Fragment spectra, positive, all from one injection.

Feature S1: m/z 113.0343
53.002 2
67.029 2
67.054 3
68.013 2
68.049 3
69.033 38
70.029 63 C3H4NO+ loss of HNCO
85.076 1
95.024 5 C4H3N2O+ loss of H2O
96.008 40 C4H2NO2+ loss of NH3
113.034 100 C4H5N2O2+ precursor
Best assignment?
[M+H]+ of C4H4N2O2; a weak lead is Uracil, O=c1cc[nH]c(=O)[nH]1 or something close to it. Likely class: Diazines. Observed at 0.2 min.
Structure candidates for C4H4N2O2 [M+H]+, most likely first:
  Uracil, O=c1cc[nH]c(=O)[nH]1 0.40
  other 0.60

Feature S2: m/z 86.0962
53.002 7
56.050 4 C3H6N+ loss of C2H6
57.058 11
58.065 17 C3H8N+ loss of C2H4
68.050 7
69.033 46
69.070 41 C5H9+ loss of NH3
86.096 100 C5H12N+ precursor
What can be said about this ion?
Ion C5H12N+, likely [M+H]+ of C5H11N; structure open. Observed at 0.2 min.
Structure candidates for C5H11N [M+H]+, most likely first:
  pentan-2-imine, CCCC(C)=N 0.05
  Piperidine, C1CCNCC1 0.05
  other 0.90

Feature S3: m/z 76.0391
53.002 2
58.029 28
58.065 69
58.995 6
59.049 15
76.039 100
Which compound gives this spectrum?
Ion C2H6NO2+, likely [M+H]+ of C2H5NO2; structure open. Observed at 0.2 min.

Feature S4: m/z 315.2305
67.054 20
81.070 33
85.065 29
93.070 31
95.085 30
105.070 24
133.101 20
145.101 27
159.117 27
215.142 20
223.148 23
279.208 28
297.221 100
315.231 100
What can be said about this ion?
Losses from the precursor: H2O to 297.221. Fragments with one fitting formula: 159.117 C12H15+, 145.101 C11H13+, 133.101 C10H13+, 105.070 C8H9+, 95.085 C7H11+, 93.070 C7H9+, 85.065 C5H9O+, 81.070 C6H9+, 67.054 C5H7+. No confident formula. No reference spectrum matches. Observed at 0.2 min.

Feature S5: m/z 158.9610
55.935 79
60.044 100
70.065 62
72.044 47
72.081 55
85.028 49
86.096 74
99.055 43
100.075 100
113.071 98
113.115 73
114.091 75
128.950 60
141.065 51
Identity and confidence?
Reads as iron adduct ion (FeC3H5NO3+). This scan alone may not settle the call. Observed at 0.2 min.

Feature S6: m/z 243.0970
55.054 25 C4H7+
58.065 20 C3H8N+
70.065 55 C4H8N+
72.081 48 C4H10N+
84.044 86 C4H6NO+
84.081 37 C5H10N+
86.060 20 C4H8NO+
86.096 100 C5H12N+
95.085 23 C7H11+
98.060 23 C5H8NO+
98.096 23 C6H12N+
127.050 79 C5H7N2O2+
197.128 49
225.122 33
Which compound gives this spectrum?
[M+H]+ of C10H14N2O5; a weak lead is Thymidine, Cc1cn(C2CC(O)C(CO)O2)c(=O)[nH]c1=O or something close to it. Observed at 0.2 min.
Structure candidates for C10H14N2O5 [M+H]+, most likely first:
  Thymidine, Cc1cn(C2CC(O)C(CO)O2)c(=O)[nH]c1=O 0.31
  CC=C1C(=O)NC(=O)N1C1CC(O)C(CO)O1 0.06
  CC(=O)C1=NC(=O)N(C2CC(O)C(CO)O2)C1 0.05
  other 0.58

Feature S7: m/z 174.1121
56.050 17 C3H6N+
70.065 14 C4H8N+
72.081 32 C4H10N+
84.044 41 C4H6NO+ loss of C4H10O2
86.060 16 C4H8NO+ loss of C4H8O2
86.096 73 C5H12N+ loss of C3H4O3
91.054 25 C7H7+ loss of CH9NO3
114.055 16 C5H8NO2+ loss of C3H8O
118.065 20
128.070 20 C6H10NO2+ loss of C2H6O
128.107 44 C7H14NO+ loss of CH2O2
146.060 100
159.067 15
174.112 20 C8H16NO3+ precursor
Annotation?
Ion C8H16NO3+, likely [M+H]+ of C8H15NO3; structure open. Likely class: Carboxylic acids and derivatives. Observed at 0.1 min.
Structure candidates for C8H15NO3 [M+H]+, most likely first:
  N-acetyl-l-leucine, CC(=O)NC(CC(C)C)C(=O)O 0.36
  N-Acetyl-allo-isoleucine, CCC(C)C(NC(C)=O)C(=O)O 0.07
  N-acetyl-d-norleucine, CCCCC(NC(C)=O)C(=O)O 0.04
  other 0.53

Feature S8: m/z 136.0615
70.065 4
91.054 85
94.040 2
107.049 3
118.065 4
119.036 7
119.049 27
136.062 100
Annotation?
Composition C5H6N5+; not identified further. Observed at 0.2 min.

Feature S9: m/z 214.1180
61.011 88
69.070 36 C5H9+
70.065 58 C4H8N+
72.081 68 C4H10N+
79.021 45
84.044 52 C4H6NO+
85.039 33 C3H5N2O+
95.016 32
127.086 80 C6H11N2O+ loss of C3H5NO2
141.102 57 C7H13N2O+ loss of C2H3NO2
169.097 100 C8H13N2O2+ loss of CH3NO
173.135 41
191.146 54
197.092 94 C9H13N2O3+ loss of NH3
Which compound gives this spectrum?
Composition C9H16N3O3+; not identified further. This scan alone may not settle the call. Observed at 0.2 min.

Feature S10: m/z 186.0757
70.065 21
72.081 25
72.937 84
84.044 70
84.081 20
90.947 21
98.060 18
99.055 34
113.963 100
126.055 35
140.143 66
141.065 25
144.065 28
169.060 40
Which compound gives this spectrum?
Composition C8H12NO4+; not identified further. Some main peaks are unassigned, so the spectrum may be mixed. Observed at 0.1 min.

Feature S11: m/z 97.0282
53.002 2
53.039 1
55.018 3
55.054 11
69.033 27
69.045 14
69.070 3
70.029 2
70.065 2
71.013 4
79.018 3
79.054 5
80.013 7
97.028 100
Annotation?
Ion C5H5O2+, likely [M+H]+ of C5H4O2; structure open. Observed at 0.0 min.

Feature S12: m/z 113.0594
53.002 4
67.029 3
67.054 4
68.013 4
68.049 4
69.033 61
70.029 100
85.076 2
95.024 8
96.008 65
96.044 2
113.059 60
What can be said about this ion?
Ion C6H9O2+, likely [M+H]+ of C6H8O2; structure open. Observed at 0.2 min.

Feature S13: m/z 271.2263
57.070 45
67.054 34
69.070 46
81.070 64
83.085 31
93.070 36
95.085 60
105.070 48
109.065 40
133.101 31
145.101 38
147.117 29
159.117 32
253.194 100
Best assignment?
Fragments with one fitting formula: 95.085 C7H11+, 83.085 C6H11+, 81.070 C6H9+, 69.070 C5H9+, 67.054 C5H7+, 57.070 C4H9+. No confident formula. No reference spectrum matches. Observed at 0.2 min.

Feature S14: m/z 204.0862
60.044 11 C2H6NO+
81.033 7 C5H5O+
84.044 100 C4H6NO+
86.096 8 C5H12N+
91.054 14 C7H7+
96.044 22 C5H6NO+
97.028 8 C5H5O2+
98.060 22 C5H8NO+
126.055 78 C6H8NO2+ loss of C2H6O3
138.055 78 C7H8NO2+ loss of CH6O3
144.065 35 C6H10NO3+ loss of C2H4O2
168.065 8 C8H10NO3+ loss of 2 H2O
186.075 10 C8H12NO4+ loss of H2O
204.085 10 C8H14NO5+ precursor
What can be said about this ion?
[M+H-H2O]+ of C8H15NO6; probably N-acetylglucosamine, CC(=O)NC1C(O)OC(CO)C(O)C1O or a near isomer. Likely class: Organooxygen compounds. Observed at 0.1 min.
Structure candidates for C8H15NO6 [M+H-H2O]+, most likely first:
  N-acetylglucosamine, CC(=O)NC1C(O)OC(CO)C(O)C1O 0.26
  N-Acetyl-D-Mannosamine, CC(=O)NC(C=O)C(O)C(O)C(O)CO 0.05
  other 0.69

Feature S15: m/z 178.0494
88.021 11
104.049 35 C7H6N+ loss of C2H2O3
105.070 19
122.060 11 C7H8NO+ loss of C2O2
130.065 11
132.044 22 C8H6NO+ loss of CH2O2
132.080 79
136.039 13 C7H6NO2+ loss of C2H2O
136.075 14
137.107 13
150.054 20 C8H8NO2+ loss of CO
150.066 11
160.039 72 C9H6NO2+ loss of H2O
178.049 100 C9H8NO3+ precursor
Identity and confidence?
Composition C9H8NO3+; not identified further. Observed at 0.1 min.

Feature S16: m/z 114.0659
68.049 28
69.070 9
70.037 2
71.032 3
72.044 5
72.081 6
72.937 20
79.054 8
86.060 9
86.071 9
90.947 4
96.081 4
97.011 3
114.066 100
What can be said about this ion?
Composition C4H8N3O+; not identified further. Observed at 0.2 min.

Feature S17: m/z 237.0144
55.054 7
57.070 5
61.011 68 C2H5S+
69.070 7
81.070 11
83.085 6
86.006 9 C3H4NS+
93.070 7
95.085 8
121.101 5
152.016 20 C7H6NOS+ loss of C3H3NS
177.011 87 C8H5N2OS+ loss of C2H4S
219.209 6
237.015 100 C10H9N2OS2+ precursor
Which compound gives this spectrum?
Tentatively 2-(4,5-dihydro-1,3-thiazol-2-yl)-1,3-benzothiazol-6-ol, Oc1ccc2nc(C3=NCCS3)sc2c1 (C10H8N2OS2, [M+H]+). Likely class: Benzothiazoles. Observed at 0.1 min.
Structure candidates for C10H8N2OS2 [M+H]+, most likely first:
  2-(4,5-dihydro-1,3-thiazol-2-yl)-1,3-benzothiazol-6-ol, Oc1ccc2nc(C3=NCCS3)sc2c1 0.51
  2-(4,5-dihydro-1,3-thiazol-2-yl)-1,2-benzothiazol-3-one, O=c1c2ccccc2sn1C1=NCCS1 0.04
  2-(4,5-dihydro-1,3-thiazol-2-yl)-1,3-benzothiazol-4-ol, Oc1cccc2sc(C3=NCCS3)nc12 0.04
  other 0.41

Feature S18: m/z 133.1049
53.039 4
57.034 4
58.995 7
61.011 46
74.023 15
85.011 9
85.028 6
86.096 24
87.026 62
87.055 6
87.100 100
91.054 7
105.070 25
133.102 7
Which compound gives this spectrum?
Composition C6H14NO2+; not identified further. What was isolated is the M+1 isotope of that ion. Observed at 0.1 min.

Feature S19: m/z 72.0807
53.039 5
55.018 10
55.054 100 C4H7+ loss of NH3
56.050 6 C3H6N+ loss of CH4
57.057 32
70.065 2
72.081 95 C4H10N+ precursor
Identity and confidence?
Composition C4H10N+; not identified further. Observed at 0.2 min.

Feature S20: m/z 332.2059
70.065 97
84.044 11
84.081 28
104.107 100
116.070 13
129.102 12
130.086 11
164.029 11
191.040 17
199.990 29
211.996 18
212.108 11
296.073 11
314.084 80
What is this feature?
Fragments with one fitting formula: 130.086 C6H12NO2+, 129.102 C6H13N2O+, 116.070 C5H10NO2+, 104.107 C5H14NO+, 84.081 C5H10N+, 84.044 C4H6NO+, 70.065 C4H8N+. Possible markers: 104.107 (choline), 84.081 (lysine or pipecolate immonium), 70.065 (proline immonium). No confident formula. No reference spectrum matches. Observed at 0.2 min.

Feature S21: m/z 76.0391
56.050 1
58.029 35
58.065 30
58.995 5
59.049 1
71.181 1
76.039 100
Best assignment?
Ion C2H6NO2+, likely [M+H]+ of C2H5NO2; structure open. Observed at 0.0 min.

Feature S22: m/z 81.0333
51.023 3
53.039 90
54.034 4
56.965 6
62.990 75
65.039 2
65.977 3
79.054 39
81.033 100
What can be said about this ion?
Tentative composition C5H5O+. Observed at 0.2 min.

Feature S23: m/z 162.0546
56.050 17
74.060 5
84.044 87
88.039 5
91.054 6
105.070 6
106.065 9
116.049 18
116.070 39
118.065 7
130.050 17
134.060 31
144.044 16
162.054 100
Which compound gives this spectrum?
Ion C9H8NO2+, likely [M+H]+ of C9H7NO2; structure open. Observed at 0.1 min.

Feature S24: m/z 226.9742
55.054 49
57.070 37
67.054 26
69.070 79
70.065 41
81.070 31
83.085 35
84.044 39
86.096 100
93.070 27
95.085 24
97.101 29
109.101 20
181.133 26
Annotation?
No confident formula. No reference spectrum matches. Observed at 0.2 min.

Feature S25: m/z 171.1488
55.054 58 C4H7+
69.070 38 C5H9+
70.065 15 C4H8N+
72.044 100 C3H6NO+ loss of C6H13N
72.081 61 C4H10N+ loss of C5H9NO
83.085 39 C6H11+ loss of C3H8N2O
84.044 36 C4H6NO+ loss of C5H13N
86.096 42 C5H12N+ loss of C4H7NO
89.071 87 C3H9N2O+ loss of C6H10
97.065 16 C6H9O+ loss of C3H10N2
98.096 25 C6H12N+ loss of C3H7NO
126.055 22
126.091 26 C7H12NO+ loss of C2H7N
171.149 84 C9H19N2O+ precursor
Identity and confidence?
Ion C9H19N2O+, likely [M+H]+ of C9H18N2O; structure open. Observed at 0.1 min.
Structure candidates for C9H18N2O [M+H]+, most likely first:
  3-Cyclohexyl-1,1-dimethylurea, CN(C)C(=O)NC1CCCCC1 0.14
  [(E)-hex-2-enyl] N,N-dimethylcarbamimidate, CCCC=CCOC(=N)N(C)C 0.04
  other 0.82

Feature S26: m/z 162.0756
56.050 16 C3H6N+
84.044 100 C4H6NO+ loss of C2H6O3
91.054 6
105.070 7
106.065 9
116.049 18
116.070 41 C5H10NO2+ loss of CH2O2
118.065 7
120.081 6
130.050 20 C5H8NO3+ loss of CH4O
134.060 31
144.044 17
145.049 6
162.076 8 C6H12NO4+ precursor
Identity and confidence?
[M+H]+ of C6H11NO4; a weak lead is Glutamic acid gamma methyl ester, COC(=O)CCC(N)C(=O)O or something close to it. Likely class: Carboxylic acids and derivatives. Observed at 0.1 min.
Structure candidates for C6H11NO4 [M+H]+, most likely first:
  Glutamic acid gamma methyl ester, COC(=O)CCC(N)C(=O)O 0.37
  Aminoadipate, NC(CCCC(=O)O)C(=O)O 0.04
  methyl glutamate, COC(=O)C(N)CCC(=O)O 0.03
  other 0.56

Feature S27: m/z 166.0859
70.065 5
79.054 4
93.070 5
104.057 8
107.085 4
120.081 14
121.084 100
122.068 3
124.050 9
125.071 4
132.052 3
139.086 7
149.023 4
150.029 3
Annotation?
Ion C9H12NO2+, likely [M+H]+ of C9H11NO2; structure open. Some main peaks are unassigned, so the spectrum may be mixed. Observed at 0.1 min.

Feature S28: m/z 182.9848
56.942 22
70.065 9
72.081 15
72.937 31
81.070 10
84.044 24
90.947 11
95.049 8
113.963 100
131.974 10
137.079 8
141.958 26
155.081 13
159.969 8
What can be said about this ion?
Reads as inorganic or metal-containing ion. Observed at 0.1 min.

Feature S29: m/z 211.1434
55.054 13 C4H7+
67.054 12 C5H7+
69.070 13 C5H9+
70.065 69 C4H8N+
72.081 22 C4H10N+
81.033 11 C5H5O+
81.070 20 C6H9+
84.044 21 C4H6NO+
86.096 49 C5H12N+
95.085 18 C7H11+
98.060 28 C5H8NO+
183.113 16 C9H15N2O2+ loss of C2H4
183.149 10 C10H19N2O+ loss of CO
211.144 100 C11H19N2O2+ precursor
Best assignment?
[M+H]+ of C11H18N2O2; probably Cyclo(proline-leucine), CC(C)CC1NC(=O)C2CCCN2C1=O or a near isomer. Observed at 0.1 min.
Structure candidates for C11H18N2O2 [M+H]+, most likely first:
  Cyclo(proline-leucine), CC(C)CC1NC(=O)C2CCCN2C1=O 0.35
  other 0.65

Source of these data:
Species: Mus musculus
Mass spectrometer: Q Exactive
This injection: material: small intestine contents; method: C8 reverse phase, positive mode, Q Exactive ddMS2; treatment: uninfected control; time: 89 days post infection
Title: Mice GIMap Small-Intestine Positive
